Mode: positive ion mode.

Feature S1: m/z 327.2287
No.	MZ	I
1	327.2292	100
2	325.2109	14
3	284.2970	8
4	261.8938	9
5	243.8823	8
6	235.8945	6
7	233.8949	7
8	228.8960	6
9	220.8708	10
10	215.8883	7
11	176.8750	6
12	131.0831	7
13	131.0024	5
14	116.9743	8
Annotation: Ion formula probably C22H31O2+. This scan alone may not settle the call. Observed at 14.3 min.

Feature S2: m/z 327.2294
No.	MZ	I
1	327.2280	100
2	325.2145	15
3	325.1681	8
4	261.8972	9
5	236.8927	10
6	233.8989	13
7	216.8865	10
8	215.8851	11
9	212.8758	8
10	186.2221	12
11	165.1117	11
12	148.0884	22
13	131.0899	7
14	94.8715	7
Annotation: Ion formula probably C20H32NaO2+. This ion alone may not settle the call. Observed at 13.8 min.

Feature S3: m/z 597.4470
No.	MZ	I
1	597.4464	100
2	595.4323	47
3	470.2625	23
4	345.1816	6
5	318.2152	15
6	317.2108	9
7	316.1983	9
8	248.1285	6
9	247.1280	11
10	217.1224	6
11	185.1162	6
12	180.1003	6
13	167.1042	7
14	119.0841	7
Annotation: Ion formula probably C36H62NaO5+. This ion alone may not settle the call. Estimated probability 0.79. Observed at 13.2 min.
Peaks:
- 597.4464 = precursor
- 247.1280 = C13H20NaO3+
- 217.1224 = C14H17O2+
- 167.1042 = C8H16NaO2+

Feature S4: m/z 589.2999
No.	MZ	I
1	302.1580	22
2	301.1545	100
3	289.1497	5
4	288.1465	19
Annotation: Tentatively CCC1=C(C)C(=O)NC1=Cc1[nH]c(Cc2[nH]c(CC3=NC(=O)C(C)=C3CC)c(CCC(=O)O)c2C)c(C)c1CCC(=O)O or a related isomer (C33H40N4O6, [M+H]+). Estimated probability 0.51. Observed at 13.3 min.
Chance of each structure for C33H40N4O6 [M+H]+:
- CCC1=C(C)C(=Cc2[nH]c(Cc3[nH]c(C=C4NC(=O)C(CC)=C4C)c(C)c3CCC(=O)O)c(CCC(=O)O)c2C)NC1=O, p=25%
- CCC1=C(C)C(=Cc2[nH]c(Cc3[nH]c(C=C4NC(=O)C(C)=C4CC)c(C)c3CCC(=O)O)c(CCC(=O)O)c2C)NC1=O, p=20%
- CCC1=C(C)C(=O)N=C1Cc1[nH]c(Cc2[nH]c(CC3=NC(=O)C(C)=C3CC)c(C)c2CCC(=O)O)c(CCC(=O)O)c1C, p=6%
- CCC1=C(C)C(=O)NC1=Cc1[nH]c(Cc2[nH]c(CC3=NC(=O)C(C)=C3CC)c(CCC(=O)O)c2C)c(C)c1CCC(=O)O, p=4%
- none of these, p=45%
Peaks:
- 301.1545 = C17H21N2O3+

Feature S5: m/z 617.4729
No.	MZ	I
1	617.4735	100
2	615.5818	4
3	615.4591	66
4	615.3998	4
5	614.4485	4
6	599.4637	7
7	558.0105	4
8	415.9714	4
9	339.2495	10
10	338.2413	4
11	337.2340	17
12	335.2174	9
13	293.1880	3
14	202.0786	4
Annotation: Ion formula probably C36H66NaO6+. This scan alone may not settle the call. Observed at 13.1 min.

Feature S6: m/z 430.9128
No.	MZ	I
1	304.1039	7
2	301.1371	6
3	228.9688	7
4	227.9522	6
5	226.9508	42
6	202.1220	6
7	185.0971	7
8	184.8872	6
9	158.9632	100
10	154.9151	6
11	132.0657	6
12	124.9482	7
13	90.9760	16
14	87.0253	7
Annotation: Likely inorganic or metal-containing ion. This scan alone may not settle the call. Estimated probability 0.76. Observed at 16.2 min.

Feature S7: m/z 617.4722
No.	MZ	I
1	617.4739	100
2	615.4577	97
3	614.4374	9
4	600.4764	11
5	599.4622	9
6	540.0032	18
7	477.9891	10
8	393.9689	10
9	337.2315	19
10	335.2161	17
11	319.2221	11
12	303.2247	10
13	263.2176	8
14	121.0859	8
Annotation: Ion formula probably C36H66NaO6+. This scan alone may not settle the call. Observed at 13.1 min.

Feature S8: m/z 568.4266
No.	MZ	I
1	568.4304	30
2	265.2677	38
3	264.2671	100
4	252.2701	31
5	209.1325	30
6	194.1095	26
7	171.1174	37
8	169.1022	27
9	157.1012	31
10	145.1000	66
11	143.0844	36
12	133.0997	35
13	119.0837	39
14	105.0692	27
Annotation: Small ions: 171.1174 C13H15+, 157.1012 C12H13+. Observed at 13.4 min.

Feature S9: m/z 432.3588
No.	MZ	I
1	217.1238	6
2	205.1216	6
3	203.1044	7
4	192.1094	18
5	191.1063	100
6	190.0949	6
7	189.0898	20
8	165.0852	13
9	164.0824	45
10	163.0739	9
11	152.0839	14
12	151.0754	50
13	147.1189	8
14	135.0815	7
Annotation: Formula candidates: C26H46N3O2+ 0.16. Observed at 13.5 min.

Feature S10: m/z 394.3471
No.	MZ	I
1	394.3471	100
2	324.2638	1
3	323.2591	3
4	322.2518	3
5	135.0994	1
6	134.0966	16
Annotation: Likely DODPA, CC(C)(C)CC(C)(C)c1ccc(Nc2ccc(C(C)(C)CC(C)(C)C)cc2)cc1 (C28H43N, [M+H]+). Estimated probability 0.71. Observed at 14.1 min.
Chance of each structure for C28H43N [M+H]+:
- DODPA, CC(C)(C)CC(C)(C)c1ccc(Nc2ccc(C(C)(C)CC(C)(C)C)cc2)cc1, p=71%
- CCCCCC(C)(C)c1ccc(Nc2ccc(C(C)(C)CCCCC)cc2)cc1, p=12%
- CCC(C)(C)C(C)(C)c1ccc(Nc2ccc(C(C)(C)C(C)(C)CC)cc2)cc1, p=4%
- none of these, p=13%
Peaks:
- 394.3471 = precursor
- 322.2518 = C23H32N+ from *C(C)(C)c1ccc(Nc2ccc(C(C)(C)CC(C)(C)C)cc2)cc1
- 134.0966 = C9H12N+

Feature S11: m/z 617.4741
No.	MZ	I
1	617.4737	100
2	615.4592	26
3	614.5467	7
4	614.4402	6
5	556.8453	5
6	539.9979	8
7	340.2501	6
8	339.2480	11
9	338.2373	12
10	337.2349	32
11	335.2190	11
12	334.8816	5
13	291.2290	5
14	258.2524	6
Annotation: Ion formula probably C36H66NaO6+. This scan alone may not settle the call. Observed at 13.3 min.

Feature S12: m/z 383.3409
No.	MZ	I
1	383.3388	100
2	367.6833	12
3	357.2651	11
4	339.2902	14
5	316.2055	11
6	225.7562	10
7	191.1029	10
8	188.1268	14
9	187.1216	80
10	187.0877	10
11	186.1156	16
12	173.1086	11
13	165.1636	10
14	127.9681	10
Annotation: Ion formula probably C26H43N2+. Observed at 15.0 min.

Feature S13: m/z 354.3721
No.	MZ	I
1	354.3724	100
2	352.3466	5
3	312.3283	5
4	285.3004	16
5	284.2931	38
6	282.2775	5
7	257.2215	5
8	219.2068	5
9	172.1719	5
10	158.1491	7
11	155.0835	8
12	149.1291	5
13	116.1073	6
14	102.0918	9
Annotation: C23H48NO+; most likely C23H47NO as [M+H]+. No structure assigned. Observed at 13.8 min.

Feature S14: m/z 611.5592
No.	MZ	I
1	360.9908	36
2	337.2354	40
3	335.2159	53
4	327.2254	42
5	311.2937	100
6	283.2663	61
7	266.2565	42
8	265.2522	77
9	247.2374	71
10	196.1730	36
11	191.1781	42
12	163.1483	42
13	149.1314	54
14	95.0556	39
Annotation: Ion formula probably C38H75O5+. Much of the strong signal is not assigned to this ion. Observed at 13.0 min.

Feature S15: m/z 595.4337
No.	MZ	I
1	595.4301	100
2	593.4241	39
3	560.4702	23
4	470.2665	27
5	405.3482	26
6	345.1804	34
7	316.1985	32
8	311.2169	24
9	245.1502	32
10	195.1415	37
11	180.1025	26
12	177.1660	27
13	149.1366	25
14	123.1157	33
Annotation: Ion formula probably C36H60NaO5+. This ion alone may not settle the call. Observed at 13.0 min.

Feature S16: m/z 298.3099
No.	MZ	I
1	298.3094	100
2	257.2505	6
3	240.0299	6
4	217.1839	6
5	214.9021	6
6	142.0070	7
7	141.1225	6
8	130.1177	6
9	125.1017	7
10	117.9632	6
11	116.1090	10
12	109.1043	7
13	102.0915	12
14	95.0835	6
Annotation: Ion formula probably C19H40NO+. Observed at 12.8 min.

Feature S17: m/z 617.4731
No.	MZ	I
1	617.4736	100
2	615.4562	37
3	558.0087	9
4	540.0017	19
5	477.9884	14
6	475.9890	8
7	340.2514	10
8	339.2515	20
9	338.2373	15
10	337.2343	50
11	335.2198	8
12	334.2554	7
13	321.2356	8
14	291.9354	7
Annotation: Ion formula probably C36H66NaO6+. This scan alone may not settle the call. Observed at 13.4 min.

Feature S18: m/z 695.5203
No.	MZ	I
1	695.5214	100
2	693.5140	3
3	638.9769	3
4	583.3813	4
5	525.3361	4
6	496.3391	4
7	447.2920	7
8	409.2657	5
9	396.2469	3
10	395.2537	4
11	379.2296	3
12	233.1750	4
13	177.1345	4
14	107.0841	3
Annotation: Ion formula C42H72NaO6+; adduct and structure open. This ion alone may not settle the call. Observed at 13.8 min.

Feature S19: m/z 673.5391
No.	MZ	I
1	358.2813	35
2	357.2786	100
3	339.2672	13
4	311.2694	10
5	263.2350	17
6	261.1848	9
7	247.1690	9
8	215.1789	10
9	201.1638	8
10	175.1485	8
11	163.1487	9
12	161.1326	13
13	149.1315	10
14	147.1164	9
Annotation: Ion formula probably C42H73O6+. Estimated probability 0.55. Observed at 13.8 min.
Chance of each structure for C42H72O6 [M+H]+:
- CCCCCCC(O)CC=CCCCCCCCC(=O)OC1CCC2(C)C(CCC3C2CC(O)C2(C)C(C(C)CCC(=O)O)CCC32)C1 (in silico), p=7%
- CCCCCCC(O)CC=CCCCCCCCC(=O)OC1CCC2(C)C(C1)CC(O)C1C2CCC2(C)C(C(C)CCC(=O)O)CCC12 (in silico), p=4%
- none of these, p=89%
Peaks:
- 357.2786 = C24H37O2+
- 339.2672 = C24H35O+
- 263.2350 = C18H31O+
- 261.1848 = C17H25O2+
- 247.1690 = C16H23O2+
- 215.1789 = C16H23+
- 201.1638 = C15H21+
- 175.1485 = C13H19+
- 163.1487 = C12H19+
- 161.1326 = C12H17+
- 149.1315 = C11H17+
- 147.1164 = C11H15+

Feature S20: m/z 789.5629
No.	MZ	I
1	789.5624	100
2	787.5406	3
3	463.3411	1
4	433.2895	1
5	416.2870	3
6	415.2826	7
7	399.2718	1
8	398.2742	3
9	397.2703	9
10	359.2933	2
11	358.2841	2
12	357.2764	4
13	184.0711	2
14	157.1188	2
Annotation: Likely CC(CCC(=O)O)C1CCC2C3C(O)CC4CC(OC(=O)CCC(C)C5CCC6C7CCC8CC(O)CCC8(C)C7CC(O)C56C)CCC4(C)C3CCC12C or a close isomer (C48H78O7, [M+Na]+). Class: Steroids and steroid derivatives. This scan alone may not settle the call. Estimated probability 0.77. Observed at 13.2 min.
Chance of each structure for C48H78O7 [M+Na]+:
- CC(CCC(=O)O)C1CCC2C3C(O)CC4CC(OC(=O)CCC(C)C5CCC6C7CCC8CC(O)CCC8(C)C7CC(O)C56C)CCC4(C)C3CCC12C, p=13%
- CC(CCC(=O)OC1CCC2(C)C(CCC3C2CC(O)C2(C)C(C(C)CCC(=O)O)CCC32)C1)C1CCC2C3CCC4CC(O)CCC4(C)C3CC(O)C12C, p=7%
- CC(CCC(=O)OC1CCC2(C)C(C1)CC(O)C1C2CCC2(C)C(C(C)CCC(=O)O)CCC12)C1CCC2C3C(O)CC4CC(O)CCC4(C)C3CCC12C, p=5%
- CC(CCC(=O)OC1CC2CC(O)CCC2(C)C2CCC3(C)C(C(C)CCC(=O)O)CCC3C12)C1CCC2C3C(O)CC4CC(O)CCC4(C)C3CCC12C, p=3%
- none of these, p=72%

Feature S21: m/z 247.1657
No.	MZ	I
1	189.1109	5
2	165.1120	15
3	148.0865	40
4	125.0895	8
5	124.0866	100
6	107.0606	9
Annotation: Ion formula probably C12H19N6+. Estimated probability 0.74. Observed at 16.2 min.
Peaks:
- 165.1120 = C8H13N4+ (loss of C4H6N2)
- 148.0865 = C8H10N3+ (loss of C4H9N3)
- 124.0866 = C6H10N3+
- 107.0606 = C6H7N2+

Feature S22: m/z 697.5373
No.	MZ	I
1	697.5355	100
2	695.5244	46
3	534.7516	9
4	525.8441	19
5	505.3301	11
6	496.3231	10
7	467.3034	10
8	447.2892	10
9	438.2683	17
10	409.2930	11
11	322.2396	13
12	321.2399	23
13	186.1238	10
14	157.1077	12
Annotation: Ion formula probably C42H74NaO6+. This ion alone may not settle the call. Observed at 14.1 min.

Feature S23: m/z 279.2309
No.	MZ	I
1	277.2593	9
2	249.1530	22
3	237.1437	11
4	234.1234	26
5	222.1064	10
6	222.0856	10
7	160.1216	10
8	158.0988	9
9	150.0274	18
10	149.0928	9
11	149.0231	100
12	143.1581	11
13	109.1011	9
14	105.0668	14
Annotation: Ion formula probably C18H31O2+. This scan alone may not settle the call. Much of the strong signal is not assigned to this ion. Observed at 13.4 min.

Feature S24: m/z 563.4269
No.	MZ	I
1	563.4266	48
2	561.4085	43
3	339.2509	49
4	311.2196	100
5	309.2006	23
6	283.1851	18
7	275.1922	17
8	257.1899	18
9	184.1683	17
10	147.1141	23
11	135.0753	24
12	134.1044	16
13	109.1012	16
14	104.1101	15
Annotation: Small ions: 109.1012 C8H13+. Observed at 12.9 min.

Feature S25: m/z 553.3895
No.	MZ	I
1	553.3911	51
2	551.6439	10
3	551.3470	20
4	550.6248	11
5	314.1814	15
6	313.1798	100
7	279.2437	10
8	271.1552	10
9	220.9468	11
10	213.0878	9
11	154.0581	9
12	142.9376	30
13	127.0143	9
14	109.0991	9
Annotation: Ion formula probably C30H58NaO5S+. This scan alone may not settle the call. Estimated probability 0.69. Observed at 14.3 min.
Chance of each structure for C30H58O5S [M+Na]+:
- Didodecyl 3,3'-sulphinylbispropionate, CCCCCCCCCCCCOC(=O)CC[S+]([O-])CCC(=O)OCCCCCCCCCCCC, p=24%
- none of these, p=76%
Peaks:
- 553.3911 = precursor
- 271.1552 = C14H23O5+

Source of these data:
The study covers: Homo sapiens, Rattus norvegicus
MS platform: maXis
Preparation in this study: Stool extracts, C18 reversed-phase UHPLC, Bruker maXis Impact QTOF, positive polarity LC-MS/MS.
Material: stool
Method: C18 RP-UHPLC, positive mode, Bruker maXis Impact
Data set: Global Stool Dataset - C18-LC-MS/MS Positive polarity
Keywords: Stool
